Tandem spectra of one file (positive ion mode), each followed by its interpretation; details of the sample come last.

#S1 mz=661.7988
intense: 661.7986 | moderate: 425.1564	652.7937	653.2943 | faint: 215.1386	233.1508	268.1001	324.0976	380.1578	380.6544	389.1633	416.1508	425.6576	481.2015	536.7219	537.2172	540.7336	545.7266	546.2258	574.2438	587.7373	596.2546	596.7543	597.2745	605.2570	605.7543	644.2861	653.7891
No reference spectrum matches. No formula scored well.

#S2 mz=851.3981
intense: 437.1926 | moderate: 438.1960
Ion formula probably C48H60NaO12+.

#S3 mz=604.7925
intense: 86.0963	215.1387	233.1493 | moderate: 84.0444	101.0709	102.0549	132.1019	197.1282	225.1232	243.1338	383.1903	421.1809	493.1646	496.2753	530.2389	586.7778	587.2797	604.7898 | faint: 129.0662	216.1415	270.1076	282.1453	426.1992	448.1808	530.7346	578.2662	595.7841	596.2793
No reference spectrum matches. No formula scored well. Low-mass fragments fit 132.1019 C6H14NO2+, 129.0662 C5H9N2O2+, 102.0549 C4H8NO2+, 101.0709 C4H9N2O+, 86.0963 C5H12N+, 84.0444 C4H6NO+.

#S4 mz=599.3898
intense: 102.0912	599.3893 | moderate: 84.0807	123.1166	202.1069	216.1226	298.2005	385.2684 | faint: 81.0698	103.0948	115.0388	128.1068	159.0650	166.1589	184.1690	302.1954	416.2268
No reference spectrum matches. Ranked ion formulas (unconfirmed): C31H55N2O9+ 0.62. Low-mass fragments fit 159.0650 C7H11O4+, 128.1068 C7H14NO+, 123.1166 C9H15+, 102.0912 C5H12NO+, 84.0807 C5H10N+, 81.0698 C6H9+.

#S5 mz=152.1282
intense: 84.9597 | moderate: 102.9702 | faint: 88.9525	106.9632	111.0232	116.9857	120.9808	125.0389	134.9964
Composition C6H18NO3+; not identified further. Another ion of the same compound would help confirm this. Much of the strong signal is not assigned to this ion.

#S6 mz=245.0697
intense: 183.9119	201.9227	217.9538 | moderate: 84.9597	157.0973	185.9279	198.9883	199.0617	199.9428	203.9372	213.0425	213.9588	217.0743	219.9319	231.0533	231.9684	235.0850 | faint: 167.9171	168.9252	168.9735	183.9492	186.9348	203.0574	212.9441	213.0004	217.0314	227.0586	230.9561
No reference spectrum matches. No formula scored well. Precursor loses CO to 217.0743, CH4O to 213.0425. Low-mass fragments fit 157.0973 C7H13N2O2+.

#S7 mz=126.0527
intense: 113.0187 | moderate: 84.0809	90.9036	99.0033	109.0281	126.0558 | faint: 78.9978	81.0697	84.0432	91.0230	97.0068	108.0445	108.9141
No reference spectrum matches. No formula scored well. Low-mass fragments fit 109.0281 C6H5O2+.

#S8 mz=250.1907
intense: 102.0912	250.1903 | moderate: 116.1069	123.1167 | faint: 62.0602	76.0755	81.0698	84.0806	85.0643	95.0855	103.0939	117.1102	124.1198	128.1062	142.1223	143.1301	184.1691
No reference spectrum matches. Ranked ion formulas (unconfirmed): C14H24N3O+ 0.21. Low-mass fragments fit 123.1167 C9H15+, 116.1069 C6H14NO+, 102.0912 C5H12NO+, 84.0806 C5H10N+, 81.0698 C6H9+, 76.0755 C3H10NO+, 62.0602 C2H8NO+.

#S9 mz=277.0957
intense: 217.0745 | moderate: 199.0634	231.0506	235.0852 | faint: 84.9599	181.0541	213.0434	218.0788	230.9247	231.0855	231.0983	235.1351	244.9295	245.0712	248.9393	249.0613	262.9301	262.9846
Likely metal adduct ion.

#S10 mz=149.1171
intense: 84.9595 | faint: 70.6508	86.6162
Ion formula probably C7H17O3+. This scan alone may not settle the call. Much of the strong signal is not assigned to this ion.

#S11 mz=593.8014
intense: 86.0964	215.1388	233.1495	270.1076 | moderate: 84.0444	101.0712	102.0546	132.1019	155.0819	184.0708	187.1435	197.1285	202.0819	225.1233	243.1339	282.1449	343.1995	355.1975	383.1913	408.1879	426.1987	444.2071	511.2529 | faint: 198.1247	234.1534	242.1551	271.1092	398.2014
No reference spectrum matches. No formula scored well. Low-mass fragments fit 132.1019 C6H14NO2+, 102.0546 C4H8NO2+, 101.0712 C4H9N2O+, 86.0964 C5H12N+, 84.0444 C4H6NO+.

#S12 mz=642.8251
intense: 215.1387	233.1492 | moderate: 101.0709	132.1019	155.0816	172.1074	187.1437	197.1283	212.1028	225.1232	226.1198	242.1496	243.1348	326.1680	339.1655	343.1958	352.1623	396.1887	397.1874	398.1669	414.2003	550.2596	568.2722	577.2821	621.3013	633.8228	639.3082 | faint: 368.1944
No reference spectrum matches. No formula scored well. Low-mass fragments fit 172.1074 C7H14N3O2+, 155.0816 C7H11N2O2+, 132.1019 C6H14NO2+, 101.0709 C4H9N2O+.
